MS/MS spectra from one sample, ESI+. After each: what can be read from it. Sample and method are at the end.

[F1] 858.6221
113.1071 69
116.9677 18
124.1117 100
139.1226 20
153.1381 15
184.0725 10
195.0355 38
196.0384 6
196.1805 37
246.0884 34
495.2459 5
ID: By mass alone: 153.1381 C9H17N2+, 139.1226 C8H15N2+, 124.1117 C8H14N+, 113.1071 C6H13N2+. RT 59.6 min.

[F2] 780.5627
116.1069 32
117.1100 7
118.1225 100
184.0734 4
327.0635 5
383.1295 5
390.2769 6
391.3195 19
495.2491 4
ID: By mass alone: 118.1225 C6H16NO+, 116.1069 C6H14NO+. RT 59.8 min.

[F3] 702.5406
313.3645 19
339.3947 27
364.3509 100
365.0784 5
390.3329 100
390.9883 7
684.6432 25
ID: Composition C39H77NO7P+; not identified further. This scan alone may not settle the call. Some main peaks are unassigned, so the spectrum may be mixed. RT 58.2 min.

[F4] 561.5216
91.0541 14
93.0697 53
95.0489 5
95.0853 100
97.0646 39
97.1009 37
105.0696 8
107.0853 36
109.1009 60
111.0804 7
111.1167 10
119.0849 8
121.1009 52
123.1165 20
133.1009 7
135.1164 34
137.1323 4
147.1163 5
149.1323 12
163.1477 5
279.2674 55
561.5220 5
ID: Best ion formula, uncertain: C37H69O3+. Estimated probability 0.87. RT 58.3 min.

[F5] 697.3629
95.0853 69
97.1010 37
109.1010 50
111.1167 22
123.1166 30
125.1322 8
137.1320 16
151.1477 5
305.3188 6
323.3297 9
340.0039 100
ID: By mass alone: 123.1166 C9H15+, 111.1167 C8H15+, 109.1010 C8H13+, 97.1010 C7H13+, 95.0853 C7H11+. RT 60.3 min.

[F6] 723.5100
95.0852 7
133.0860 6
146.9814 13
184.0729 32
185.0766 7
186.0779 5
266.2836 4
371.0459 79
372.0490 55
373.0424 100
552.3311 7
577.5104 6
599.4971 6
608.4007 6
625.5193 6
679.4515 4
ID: By mass alone: 133.0860 C6H13O3+, 95.0852 C7H11+. RT 60.7 min.

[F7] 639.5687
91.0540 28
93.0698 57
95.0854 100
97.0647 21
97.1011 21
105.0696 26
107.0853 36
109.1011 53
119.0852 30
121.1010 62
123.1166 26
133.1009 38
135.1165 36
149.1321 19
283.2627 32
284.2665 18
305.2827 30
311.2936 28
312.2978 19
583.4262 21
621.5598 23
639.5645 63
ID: Mass differences fit H2O to 621.5598. Best ion formula, uncertain: C43H75O3+. RT 60.6 min.

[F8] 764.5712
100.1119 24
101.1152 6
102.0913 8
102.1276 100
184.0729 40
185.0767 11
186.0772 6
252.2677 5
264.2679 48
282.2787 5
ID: By mass alone: 102.1276 C6H16N+, 102.0913 C5H12NO+, 100.1119 C6H14N+. RT 59.6 min.

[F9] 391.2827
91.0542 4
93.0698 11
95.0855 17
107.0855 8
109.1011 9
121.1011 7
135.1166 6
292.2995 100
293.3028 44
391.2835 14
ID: Best ion formula, uncertain: C24H39O4+. Some main peaks are unassigned, so the spectrum may be mixed. RT 60.6 min.

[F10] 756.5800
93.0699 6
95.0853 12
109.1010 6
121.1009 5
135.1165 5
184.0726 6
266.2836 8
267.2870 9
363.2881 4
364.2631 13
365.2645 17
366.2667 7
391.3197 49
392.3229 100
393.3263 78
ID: By mass alone: 109.1010 C8H13+, 95.0853 C7H11+, 93.0699 C7H9+. RT 60.3 min.

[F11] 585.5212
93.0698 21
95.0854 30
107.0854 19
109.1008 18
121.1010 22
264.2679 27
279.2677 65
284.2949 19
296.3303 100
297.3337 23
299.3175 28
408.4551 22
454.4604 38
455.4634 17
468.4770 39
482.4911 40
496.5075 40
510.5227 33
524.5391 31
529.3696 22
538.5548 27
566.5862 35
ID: By mass alone: 121.1010 C9H13+, 109.1008 C8H13+, 107.0854 C8H11+, 95.0854 C7H11+, 93.0698 C7H9+. RT 57.7 min.

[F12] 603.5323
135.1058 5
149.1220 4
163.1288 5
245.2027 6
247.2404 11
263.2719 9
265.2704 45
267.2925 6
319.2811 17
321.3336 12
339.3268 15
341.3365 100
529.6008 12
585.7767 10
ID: Composition C39H71O4+; not identified further. This scan alone may not settle the call. Some main peaks are unassigned, so the spectrum may be mixed. RT 58.1 min.

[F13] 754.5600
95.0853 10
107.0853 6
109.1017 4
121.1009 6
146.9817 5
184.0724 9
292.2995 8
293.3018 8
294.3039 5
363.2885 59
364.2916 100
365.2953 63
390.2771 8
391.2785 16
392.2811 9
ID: By mass alone: 121.1009 C9H13+, 107.0853 C8H11+, 95.0853 C7H11+. RT 57.9 min.

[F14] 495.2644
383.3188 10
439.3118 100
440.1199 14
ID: Composition C30H40O4P+; not identified further. This scan alone may not settle the call. Some main peaks are unassigned, so the spectrum may be mixed. RT 59.8 min.

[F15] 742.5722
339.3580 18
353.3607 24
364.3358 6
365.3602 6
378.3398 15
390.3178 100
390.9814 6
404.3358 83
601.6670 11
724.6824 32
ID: Composition C42H81NO7P+; not identified further. This scan alone may not settle the call. RT 60.2 min.

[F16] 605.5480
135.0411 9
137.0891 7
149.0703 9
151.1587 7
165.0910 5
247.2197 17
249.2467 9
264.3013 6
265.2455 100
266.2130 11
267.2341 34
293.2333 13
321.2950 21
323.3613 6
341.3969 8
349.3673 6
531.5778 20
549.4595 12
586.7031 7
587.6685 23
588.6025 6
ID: Best ion formula, uncertain: C39H73O4+. RT 59.2 min.

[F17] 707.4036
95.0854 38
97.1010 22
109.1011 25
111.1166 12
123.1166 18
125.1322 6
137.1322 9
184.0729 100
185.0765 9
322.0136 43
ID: By mass alone: 123.1166 C9H15+, 111.1166 C8H15+, 109.1011 C8H13+, 97.1010 C7H13+, 95.0854 C7H11+. RT 59.4 min.

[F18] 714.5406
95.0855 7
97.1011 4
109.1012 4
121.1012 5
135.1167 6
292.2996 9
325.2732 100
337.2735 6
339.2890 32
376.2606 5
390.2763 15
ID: C40H77NO7P+; most likely C40H76NO7P as [M+H]+. No structure assigned. Likely class: Glycerophospholipids. Estimated probability 0.99. RT 57.6 min.

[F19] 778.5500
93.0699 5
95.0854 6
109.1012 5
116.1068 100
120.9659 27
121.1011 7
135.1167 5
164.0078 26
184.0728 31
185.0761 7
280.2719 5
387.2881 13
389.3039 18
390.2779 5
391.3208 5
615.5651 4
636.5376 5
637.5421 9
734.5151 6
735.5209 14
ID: By mass alone: 121.1011 C9H13+, 116.1068 C6H14NO+, 109.1012 C8H13+, 95.0854 C7H11+, 93.0699 C7H9+. RT 60.1 min.

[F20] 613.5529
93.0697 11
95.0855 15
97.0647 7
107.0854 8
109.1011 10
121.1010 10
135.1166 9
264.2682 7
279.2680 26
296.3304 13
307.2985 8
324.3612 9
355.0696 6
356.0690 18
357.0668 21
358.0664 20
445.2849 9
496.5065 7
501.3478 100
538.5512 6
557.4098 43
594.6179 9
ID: By mass alone: 135.1166 C10H15+, 121.1010 C9H13+, 109.1011 C8H13+, 95.0855 C7H11+, 93.0697 C7H9+. RT 60.5 min.

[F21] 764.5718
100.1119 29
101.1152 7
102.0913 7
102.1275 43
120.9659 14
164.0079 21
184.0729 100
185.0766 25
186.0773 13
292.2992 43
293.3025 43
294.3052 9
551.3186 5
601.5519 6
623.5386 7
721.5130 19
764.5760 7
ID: By mass alone: 102.1275 C6H16N+, 102.0913 C5H12NO+, 100.1119 C6H14N+. RT 60.6 min.

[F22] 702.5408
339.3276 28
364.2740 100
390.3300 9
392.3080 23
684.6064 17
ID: C39H77NO7P+; most likely C39H76NO7P as [M+H]+. No structure assigned. Likely class: Glycerophospholipids. This scan alone may not settle the call. Estimated probability 0.92. RT 59.3 min.

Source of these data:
Sample origin: Homo sapiens
Mass spectrometer: LTQ Orbitrap Velos
Time: 48 h
Treatment: mock infection
Material: primary human airway epithelial cells
Method: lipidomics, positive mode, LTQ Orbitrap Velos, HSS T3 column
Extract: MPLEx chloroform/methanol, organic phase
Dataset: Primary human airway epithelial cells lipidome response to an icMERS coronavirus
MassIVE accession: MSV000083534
